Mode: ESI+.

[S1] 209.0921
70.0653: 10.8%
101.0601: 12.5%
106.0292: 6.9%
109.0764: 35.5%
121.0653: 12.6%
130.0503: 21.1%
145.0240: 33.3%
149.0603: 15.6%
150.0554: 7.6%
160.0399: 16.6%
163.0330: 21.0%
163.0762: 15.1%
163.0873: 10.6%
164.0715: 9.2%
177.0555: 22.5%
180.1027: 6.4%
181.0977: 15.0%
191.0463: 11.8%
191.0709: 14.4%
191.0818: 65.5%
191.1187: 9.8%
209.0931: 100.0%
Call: Fragment formulas: 191.0818 C10H11N2O2+, 109.0764 C6H9N2+. Ion C10H13N2O3+, likely [M+H]+ of C10H12N2O3; structure open. Collision energy 30.

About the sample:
Acquired on: Thermo Orbitrap Exploris 480
This injection: material: feces; extract: 50% methanol, C18 solid phase extraction; clinical group: healthy control; chromatography: Reversed phase; CORTECS UPLC T3 (50 x 2.1mm, 1.6um); sample source: Fecal sample; condition: Control
Dataset: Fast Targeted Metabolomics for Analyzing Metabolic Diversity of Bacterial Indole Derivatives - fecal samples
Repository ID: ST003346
